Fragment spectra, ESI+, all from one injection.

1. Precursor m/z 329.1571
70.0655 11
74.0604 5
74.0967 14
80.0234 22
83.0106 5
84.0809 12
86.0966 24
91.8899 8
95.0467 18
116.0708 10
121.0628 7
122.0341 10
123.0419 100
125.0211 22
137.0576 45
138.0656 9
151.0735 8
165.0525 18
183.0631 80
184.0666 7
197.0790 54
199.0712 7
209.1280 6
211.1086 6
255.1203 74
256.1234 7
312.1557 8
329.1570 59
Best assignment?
Fragments with one fitting formula: 116.0708 C5H10NO2+, 86.0966 C5H12N+, 84.0809 C5H10N+, 74.0967 C4H12N+, 70.0655 C4H8N+. Often a marker: 86.0966 (leucine or isoleucine immonium); isomers are possible. Eluted at 2.0 min.

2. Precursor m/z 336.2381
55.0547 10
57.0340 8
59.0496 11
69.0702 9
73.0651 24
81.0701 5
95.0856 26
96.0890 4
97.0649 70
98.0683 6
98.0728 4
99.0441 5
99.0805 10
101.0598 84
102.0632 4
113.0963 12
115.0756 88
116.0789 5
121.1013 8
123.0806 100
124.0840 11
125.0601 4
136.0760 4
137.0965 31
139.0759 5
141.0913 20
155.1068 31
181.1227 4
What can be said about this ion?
Peaks explained: 137.0965 C9H13O+, 115.0756 C6H11O2+, 101.0598 C5H9O2+, 97.0649 C6H9O+. Ion C16H34NO6+, likely [M+NH4]+ of C16H30O6; structure open. Estimated probability 0.89. Eluted at 2.0 min.

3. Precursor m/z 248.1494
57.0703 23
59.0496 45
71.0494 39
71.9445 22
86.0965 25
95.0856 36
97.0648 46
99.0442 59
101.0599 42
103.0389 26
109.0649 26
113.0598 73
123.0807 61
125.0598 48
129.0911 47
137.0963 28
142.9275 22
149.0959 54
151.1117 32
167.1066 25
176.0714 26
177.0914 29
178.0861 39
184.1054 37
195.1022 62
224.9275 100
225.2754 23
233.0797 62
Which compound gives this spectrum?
Mass differences fit C6H10O5 to 86.0965. Ion formula C11H22NO5+; adduct and structure open. This scan alone may not settle the call. Estimated probability 0.98. Eluted at 2.1 min.

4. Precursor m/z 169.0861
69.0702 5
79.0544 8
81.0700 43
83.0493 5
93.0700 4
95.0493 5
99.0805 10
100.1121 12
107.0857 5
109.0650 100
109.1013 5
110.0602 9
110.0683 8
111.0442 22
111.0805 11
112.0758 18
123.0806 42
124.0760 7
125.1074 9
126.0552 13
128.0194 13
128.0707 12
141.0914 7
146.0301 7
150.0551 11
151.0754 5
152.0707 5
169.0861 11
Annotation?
Mass differences fit C2H4O2 to 109.0650. Ion C9H13O3+, likely [M+H]+ of C9H12O3; structure open. Estimated probability 0.81. Eluted at 2.0 min.
Chance of each structure for C9H12O3 [M+H]+: 3-methyl-2-(3-oxobutyl)-2H-furan-5-one, CC(=O)CCC1OC(=O)C=C1C: 0.09; 3,5-dimethyl-5-(2-oxopropyl)furan-2-one, CC(=O)CC1(C)C=C(C)C(=O)O1: 0.05; CC(=O)CCC1=C(C)COC1=O (in silico): 0.04; other: 0.82

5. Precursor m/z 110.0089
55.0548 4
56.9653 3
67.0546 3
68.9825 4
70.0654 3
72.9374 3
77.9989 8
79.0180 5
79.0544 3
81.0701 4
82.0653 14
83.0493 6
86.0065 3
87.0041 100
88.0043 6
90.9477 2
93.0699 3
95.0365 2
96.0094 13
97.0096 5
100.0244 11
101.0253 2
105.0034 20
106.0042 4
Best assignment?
Reads as magnesium adduct ion (MgC3H4NO2+). Estimated probability 0.94. Eluted at 2.1 min.

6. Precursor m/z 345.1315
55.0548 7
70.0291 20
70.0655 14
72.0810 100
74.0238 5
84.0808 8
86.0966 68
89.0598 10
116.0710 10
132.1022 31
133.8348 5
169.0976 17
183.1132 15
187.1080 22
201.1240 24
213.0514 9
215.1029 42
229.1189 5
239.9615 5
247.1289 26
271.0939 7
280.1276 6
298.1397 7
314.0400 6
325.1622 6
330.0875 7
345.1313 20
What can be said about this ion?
Fragments with one fitting formula: 132.1022 C6H14NO2+, 86.0966 C5H12N+, 72.0810 C4H10N+, 70.0655 C4H8N+, 70.0291 C3H4NO+. Often a marker: 86.0966 (leucine or isoleucine immonium); isomers are possible. Candidate ion formulas, none certain: C14H21N2O8+ (score 0.10, explains 94%). Eluted at 2.0 min.

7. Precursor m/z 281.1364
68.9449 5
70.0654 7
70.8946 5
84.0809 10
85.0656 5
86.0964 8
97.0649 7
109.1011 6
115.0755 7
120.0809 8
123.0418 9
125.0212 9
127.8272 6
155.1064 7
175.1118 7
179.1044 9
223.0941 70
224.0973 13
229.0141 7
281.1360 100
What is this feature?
Fragments with one fitting formula: 120.0809 C8H10N+, 109.1011 C8H13+, 86.0964 C5H12N+, 84.0809 C5H10N+, 70.0654 C4H8N+. Eluted at 2.1 min.

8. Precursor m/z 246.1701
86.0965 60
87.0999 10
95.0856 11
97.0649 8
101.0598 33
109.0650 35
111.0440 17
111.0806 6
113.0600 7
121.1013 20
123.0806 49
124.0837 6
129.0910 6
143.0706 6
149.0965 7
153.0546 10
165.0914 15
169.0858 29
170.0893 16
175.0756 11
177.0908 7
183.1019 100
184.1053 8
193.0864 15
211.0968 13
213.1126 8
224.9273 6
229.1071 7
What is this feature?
Peaks explained: 183.1019 C10H15O3+, 169.0858 C9H13O3+, 121.1013 C9H13+, 111.0440 C6H7O2+, 109.0650 C7H9O+, 101.0598 C5H9O2+. Best ion formula, uncertain: C12H24NO4+. Estimated probability 0.82. Eluted at 2.1 min.

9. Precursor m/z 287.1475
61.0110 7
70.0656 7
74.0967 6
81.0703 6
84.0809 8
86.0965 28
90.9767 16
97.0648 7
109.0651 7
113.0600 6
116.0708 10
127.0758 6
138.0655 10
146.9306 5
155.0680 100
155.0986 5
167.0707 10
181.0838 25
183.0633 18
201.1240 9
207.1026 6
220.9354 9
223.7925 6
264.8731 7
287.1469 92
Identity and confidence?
Fragments with one fitting formula: 138.0655 C6H8N3O+, 116.0708 C5H10NO2+, 86.0965 C5H12N+, 84.0809 C5H10N+, 70.0656 C4H8N+. Often a marker: 86.0965 (leucine or isoleucine immonium); isomers are possible. Eluted at 2.1 min.

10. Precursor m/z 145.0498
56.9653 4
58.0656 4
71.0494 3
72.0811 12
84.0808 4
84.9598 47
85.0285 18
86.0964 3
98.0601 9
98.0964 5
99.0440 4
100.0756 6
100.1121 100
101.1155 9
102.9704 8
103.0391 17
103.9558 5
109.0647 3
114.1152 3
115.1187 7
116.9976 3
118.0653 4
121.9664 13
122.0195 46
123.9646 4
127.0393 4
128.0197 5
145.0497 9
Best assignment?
Mass differences fit C2H2O to 103.0391, C2H4O2 to 85.0285. Peaks explained: 103.0391 C4H7O3+, 85.0285 C4H5O2+. Best ion formula, uncertain: C6H9O4+. Much of the strong signal is not assigned to this ion. Eluted at 2.1 min.

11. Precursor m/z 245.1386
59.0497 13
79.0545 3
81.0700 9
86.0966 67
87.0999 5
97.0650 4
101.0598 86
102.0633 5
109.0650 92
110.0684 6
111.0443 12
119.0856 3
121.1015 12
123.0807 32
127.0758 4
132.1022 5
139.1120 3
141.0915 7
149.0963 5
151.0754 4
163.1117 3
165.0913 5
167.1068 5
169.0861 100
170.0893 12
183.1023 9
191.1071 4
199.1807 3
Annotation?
Fragments with one fitting formula: 121.1015 C9H13+, 111.0443 C6H7O2+, 109.0650 C7H9O+, 86.0966 C5H12N+, 59.0497 C3H7O+. Often a marker: 86.0966 (leucine or isoleucine immonium); isomers are possible. Eluted at 2.1 min.

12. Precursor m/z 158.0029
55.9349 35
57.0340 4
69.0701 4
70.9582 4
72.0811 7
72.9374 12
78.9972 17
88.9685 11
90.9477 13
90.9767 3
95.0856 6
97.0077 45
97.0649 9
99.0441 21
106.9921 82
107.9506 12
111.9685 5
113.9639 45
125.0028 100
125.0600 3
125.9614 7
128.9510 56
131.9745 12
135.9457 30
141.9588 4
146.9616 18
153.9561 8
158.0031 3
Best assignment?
Reads as iron adduct ion (FeC5H10O2+). This scan alone may not settle the call. Estimated probability 0.95. Eluted at 2.0 min.

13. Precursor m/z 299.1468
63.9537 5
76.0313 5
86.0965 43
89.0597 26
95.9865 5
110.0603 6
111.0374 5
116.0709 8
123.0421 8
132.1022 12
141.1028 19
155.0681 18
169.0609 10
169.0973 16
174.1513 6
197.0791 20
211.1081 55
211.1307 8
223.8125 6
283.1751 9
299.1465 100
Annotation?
Fragments with one fitting formula: 141.1028 C7H13N2O+, 132.1022 C6H14NO2+, 116.0709 C5H10NO2+, 89.0597 C4H9O2+, 86.0965 C5H12N+. Often a marker: 89.0597 (polyethylene glycol unit), 86.0965 (leucine or isoleucine immonium); isomers are possible. Candidate ion formulas, none certain: C11H19N6O4+ (score 0.16, explains 79%). Eluted at 2.1 min.

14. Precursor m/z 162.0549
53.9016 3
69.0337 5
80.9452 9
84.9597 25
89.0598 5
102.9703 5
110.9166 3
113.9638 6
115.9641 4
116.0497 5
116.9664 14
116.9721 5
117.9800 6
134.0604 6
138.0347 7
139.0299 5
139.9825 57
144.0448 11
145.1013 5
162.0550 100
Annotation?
Reads as magnesium adduct ion (MgC3H12N3OS+). Estimated probability 0.56. Eluted at 2.0 min.

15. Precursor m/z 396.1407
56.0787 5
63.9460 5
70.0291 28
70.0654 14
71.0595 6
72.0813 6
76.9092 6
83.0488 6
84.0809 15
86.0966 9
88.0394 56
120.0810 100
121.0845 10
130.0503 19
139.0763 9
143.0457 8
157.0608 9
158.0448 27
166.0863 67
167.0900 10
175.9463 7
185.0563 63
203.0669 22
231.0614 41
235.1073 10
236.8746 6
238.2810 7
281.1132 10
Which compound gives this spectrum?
Assigned ions: 185.0563 C7H9N2O4+, 166.0863 C9H12NO2+, 120.0810 C8H10N+, 88.0394 C3H6NO2+. [M+H]+ of C17H21N3O8; a weak lead is Asp-Asp-Phe, NC(CC(=O)O)C(=O)NC(CC(=O)O)C(=O)NC(Cc1ccccc1)C(=O)O or something close to it. Estimated probability 0.51. Eluted at 2.1 min.
Chance of each structure for C17H21N3O8 [M+H]+: NC(CC(=O)NC(CC(=O)O)C(=O)NC(Cc1ccccc1)C(=O)O)C(=O)O: 0.20; Asp-Asp-Phe, NC(CC(=O)O)C(=O)NC(CC(=O)O)C(=O)NC(Cc1ccccc1)C(=O)O: 0.16; other: 0.64

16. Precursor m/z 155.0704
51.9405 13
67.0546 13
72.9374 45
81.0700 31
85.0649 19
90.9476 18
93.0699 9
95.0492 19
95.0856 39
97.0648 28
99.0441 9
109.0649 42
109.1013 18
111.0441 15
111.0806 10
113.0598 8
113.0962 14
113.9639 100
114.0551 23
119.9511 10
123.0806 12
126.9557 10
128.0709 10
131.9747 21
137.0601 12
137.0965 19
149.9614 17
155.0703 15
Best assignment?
Mass differences fit H2O to 137.0601, CH2O2 to 109.0649, C2H4O2 to 95.0492, C2H2O3 to 81.0700. Assigned ions: 109.0649 C7H9O+, 81.0700 C6H9+. Ion C8H11O3+, likely [M+H]+ of C8H10O3; structure open. Much of the strong signal is not assigned to this ion. Eluted at 2.0 min.

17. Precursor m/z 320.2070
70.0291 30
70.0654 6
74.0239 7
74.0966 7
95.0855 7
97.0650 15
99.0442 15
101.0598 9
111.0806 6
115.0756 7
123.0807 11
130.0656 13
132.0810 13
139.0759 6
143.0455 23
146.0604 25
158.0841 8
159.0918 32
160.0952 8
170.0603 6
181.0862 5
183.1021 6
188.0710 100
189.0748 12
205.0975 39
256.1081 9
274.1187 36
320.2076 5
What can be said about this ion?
Fragments with one fitting formula: 159.0918 C10H11N2+, 115.0756 C6H11O2+, 97.0650 C6H9O+, 95.0855 C7H11+, 70.0291 C3H4NO+. Often a marker: 159.0918 (tryptophan immonium); isomers are possible. Eluted at 2.1 min.

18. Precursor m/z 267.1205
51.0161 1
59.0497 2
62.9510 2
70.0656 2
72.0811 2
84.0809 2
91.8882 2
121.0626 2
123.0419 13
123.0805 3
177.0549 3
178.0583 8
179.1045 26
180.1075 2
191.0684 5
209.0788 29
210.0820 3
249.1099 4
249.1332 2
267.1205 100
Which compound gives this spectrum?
Mass differences fit H2O to 249.1099. Peaks explained: 249.1099 C12H18NaO4+, 209.0788 C9H14NaO4+, 191.0684 C9H12NaO3+, 179.1045 C9H16NaO2+, 123.0419 C5H8NaO2+, 121.0626 C6H10NaO+. Ion C12H20NaO5+, likely [M+Na]+ of C12H20O5; structure open. Estimated probability 0.86. Eluted at 2.0 min.

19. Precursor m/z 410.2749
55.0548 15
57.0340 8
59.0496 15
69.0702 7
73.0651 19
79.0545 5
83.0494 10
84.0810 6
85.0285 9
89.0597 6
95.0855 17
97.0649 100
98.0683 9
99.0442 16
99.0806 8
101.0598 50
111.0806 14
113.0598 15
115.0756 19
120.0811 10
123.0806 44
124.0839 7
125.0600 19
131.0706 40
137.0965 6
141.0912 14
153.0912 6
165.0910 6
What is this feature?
Peaks explained: 101.0598 C5H9O2+, 97.0649 C6H9O+. Ion C19H40NO8+, likely [M+NH4]+ of C19H36O8; structure open. Estimated probability 0.80. Eluted at 2.0 min.

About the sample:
Organism or sample type: Mus musculus
Mass spectrometer: Q Exactive
Preparation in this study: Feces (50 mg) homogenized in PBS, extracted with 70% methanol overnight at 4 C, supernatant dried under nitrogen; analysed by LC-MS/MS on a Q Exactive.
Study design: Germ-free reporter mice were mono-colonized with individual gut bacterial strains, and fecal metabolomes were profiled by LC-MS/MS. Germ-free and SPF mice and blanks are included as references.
Material: feces
Treatment: mono-colonized with Klebsiella sp
Dataset: Mono-Colonized GF Reporter Mice
